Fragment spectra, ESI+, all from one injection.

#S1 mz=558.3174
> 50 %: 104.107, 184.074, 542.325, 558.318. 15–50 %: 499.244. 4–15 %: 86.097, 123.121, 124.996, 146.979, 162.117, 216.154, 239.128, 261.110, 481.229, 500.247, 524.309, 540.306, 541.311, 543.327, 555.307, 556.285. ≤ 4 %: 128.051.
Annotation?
Tentative composition C26H50NNaO8P+. Class: Glycerophospholipids. Elutes at 375 s.
Peak assignments: 86.097 C5H12N+; 104.107 C5H14NO+; 239.128 C13H19O4+; 499.244 C23H41NaO8P+ (loss of C3H9N); 540.306 C26H48NNaO7P+ (loss of H2O); 558.318 C26H50NNaO8P+ (precursor)

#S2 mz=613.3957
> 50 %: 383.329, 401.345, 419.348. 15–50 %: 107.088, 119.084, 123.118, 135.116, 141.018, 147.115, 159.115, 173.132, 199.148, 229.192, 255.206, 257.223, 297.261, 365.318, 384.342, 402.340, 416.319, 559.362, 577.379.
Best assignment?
Ion formula C33H57O10+; adduct and structure open. This scan alone may not settle the call. Elutes at 365 s.

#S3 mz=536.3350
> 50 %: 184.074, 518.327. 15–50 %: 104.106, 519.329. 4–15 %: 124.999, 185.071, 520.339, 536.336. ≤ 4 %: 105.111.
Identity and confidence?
Likely formula C26H50NO8P ([M+H]+, ion C26H51NO8P+). Elutes at 374 s.
Peak assignments: 104.106 C5H14NO+; 184.074 C5H15NO4P+; 536.336 C26H51NO8P+ (precursor)

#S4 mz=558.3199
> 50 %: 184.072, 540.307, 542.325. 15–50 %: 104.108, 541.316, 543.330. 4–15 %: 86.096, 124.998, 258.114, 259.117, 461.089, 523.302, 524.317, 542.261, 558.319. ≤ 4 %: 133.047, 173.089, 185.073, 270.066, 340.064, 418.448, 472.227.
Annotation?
Likely formula C28H48NO8P ([M+H]+, ion C28H49NO8P+). Class: Glycerophospholipids. Elutes at 366 s.
Peak assignments: 86.096 C5H12N+; 104.108 C5H14NO+; 184.072 C5H15NO4P+; 540.307 C28H47NO7P+ (loss of H2O); 541.316 C28H48NO7P+•; 558.319 C28H49NO8P+ (precursor)

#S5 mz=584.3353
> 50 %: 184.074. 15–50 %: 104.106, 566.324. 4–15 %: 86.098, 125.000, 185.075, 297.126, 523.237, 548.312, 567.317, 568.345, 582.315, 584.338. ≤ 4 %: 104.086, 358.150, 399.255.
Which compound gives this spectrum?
Likely formula C30H50NO8P ([M+H]+, ion C30H51NO8P+). Class: Glycerophospholipids. Elutes at 376 s.
Peak assignments: 104.106 C5H14NO+; 125.000 C2H6O4P+; 184.074 C5H15NO4P+; 297.126 C22H17O+; 566.324 C30H49NO7P+ (loss of H2O); 584.338 C30H51NO8P+ (precursor)

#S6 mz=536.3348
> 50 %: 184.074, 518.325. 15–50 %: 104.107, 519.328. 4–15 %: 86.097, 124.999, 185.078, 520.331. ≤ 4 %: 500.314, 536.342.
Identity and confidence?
Likely formula C26H50NO8P ([M+H]+, ion C26H51NO8P+). Elutes at 369 s.
Peak assignments: 86.097 C5H12N+; 104.107 C5H14NO+; 124.999 C2H6O4P+; 184.074 C5H15NO4P+; 518.325 C26H49NO7P+ (loss of H2O)

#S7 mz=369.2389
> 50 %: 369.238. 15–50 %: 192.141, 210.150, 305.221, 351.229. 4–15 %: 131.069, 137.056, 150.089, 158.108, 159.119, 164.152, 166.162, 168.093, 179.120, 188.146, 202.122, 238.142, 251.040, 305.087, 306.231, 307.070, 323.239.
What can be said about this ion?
Likely formula C19H32N2O5 ([M+H]+, ion C19H33N2O5+). Elutes at 377 s.

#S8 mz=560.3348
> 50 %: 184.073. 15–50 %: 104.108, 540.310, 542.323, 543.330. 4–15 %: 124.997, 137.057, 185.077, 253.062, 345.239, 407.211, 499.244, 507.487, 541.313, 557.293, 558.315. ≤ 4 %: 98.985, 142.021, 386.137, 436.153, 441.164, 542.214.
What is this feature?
Tentatively the lipid LPC 20:4;O (C28H50NO8P, [M+H]+). Elutes at 372 s.
Peak assignments: 104.108 C5H14NO+; 184.073 C5H15NO4P+; 253.062 C12H14O4P+; 542.323 C28H49NO7P+ (loss of H2O)

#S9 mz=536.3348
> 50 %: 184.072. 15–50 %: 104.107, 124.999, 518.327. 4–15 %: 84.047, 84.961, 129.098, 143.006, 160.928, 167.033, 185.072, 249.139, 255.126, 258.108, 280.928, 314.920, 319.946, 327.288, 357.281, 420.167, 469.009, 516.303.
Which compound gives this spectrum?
Likely formula C26H50NO8P ([M+H]+, ion C26H51NO8P+). Elutes at 366 s.

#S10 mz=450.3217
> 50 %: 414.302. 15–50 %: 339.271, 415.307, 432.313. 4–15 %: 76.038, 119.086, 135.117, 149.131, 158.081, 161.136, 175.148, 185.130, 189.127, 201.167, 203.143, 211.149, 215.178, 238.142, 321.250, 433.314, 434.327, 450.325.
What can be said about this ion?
Ion formula C26H44NO5+; adduct and structure open. This scan alone may not settle the call. Elutes at 373 s.

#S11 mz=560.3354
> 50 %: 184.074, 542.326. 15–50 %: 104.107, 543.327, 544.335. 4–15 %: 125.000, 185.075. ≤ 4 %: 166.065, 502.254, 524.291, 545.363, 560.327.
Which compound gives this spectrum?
Likely the lipid LPC 20:4;O (C28H50NO8P, [M+H]+). Elutes at 378 s.
Peak assignments: 104.107 C5H14NO+; 125.000 C2H6O4P+; 184.074 C5H15NO4P+; 542.326 C28H49NO7P+ (loss of H2O)

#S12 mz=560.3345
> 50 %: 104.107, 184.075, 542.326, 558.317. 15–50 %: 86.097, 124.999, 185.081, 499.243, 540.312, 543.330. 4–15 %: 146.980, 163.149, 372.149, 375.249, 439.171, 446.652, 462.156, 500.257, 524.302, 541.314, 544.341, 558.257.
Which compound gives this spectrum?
Likely the lipid LPC 20:4;O (C28H50NO8P, [M+H]+). Elutes at 375 s.
Peak assignments: 86.097 C5H12N+; 104.107 C5H14NO+; 184.075 C12H10NO+; 185.081 C9H13O4+; 542.326 C28H49NO7P+ (loss of H2O)

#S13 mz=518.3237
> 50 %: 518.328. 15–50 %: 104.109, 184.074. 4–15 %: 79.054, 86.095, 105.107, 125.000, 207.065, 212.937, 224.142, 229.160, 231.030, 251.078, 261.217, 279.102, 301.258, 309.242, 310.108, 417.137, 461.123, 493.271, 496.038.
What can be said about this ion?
By mass alone: 79.054 C6H7+. Formula: undetermined. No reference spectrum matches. Elutes at 370 s.

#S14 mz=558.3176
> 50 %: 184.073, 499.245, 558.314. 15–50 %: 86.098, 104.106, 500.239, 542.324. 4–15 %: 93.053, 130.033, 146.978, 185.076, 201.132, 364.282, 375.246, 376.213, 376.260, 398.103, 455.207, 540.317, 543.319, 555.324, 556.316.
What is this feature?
Tentative composition C26H50NNaO8P+. Class: Glycerophospholipids. Elutes at 370 s.
Peak assignments: 104.106 C5H14NO+; 364.282 C20H39NNaO3+; 499.245 C23H41NaO8P+ (loss of C3H9N); 500.239 C22H40NNaO8P+ (loss of C4H10); 558.314 C26H50NNaO8P+ (precursor)

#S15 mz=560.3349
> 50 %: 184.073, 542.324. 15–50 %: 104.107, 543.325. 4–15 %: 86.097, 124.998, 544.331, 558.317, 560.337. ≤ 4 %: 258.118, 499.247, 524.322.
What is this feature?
Likely the lipid LPC 20:4;O (C28H50NO8P, [M+H]+). Elutes at 376 s.
Peak assignments: 86.097 C5H12N+; 104.107 C5H14NO+; 184.073 C5H15NO4P+; 542.324 C28H49NO7P+ (loss of H2O); 560.337 C28H51NO8P+ (precursor)

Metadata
Source: Homo sapiens
MS platform: maXis 4G
Preparation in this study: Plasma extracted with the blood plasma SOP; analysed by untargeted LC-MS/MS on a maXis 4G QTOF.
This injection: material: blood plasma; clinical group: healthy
Project: Nobel twin study blood plasma
MassIVE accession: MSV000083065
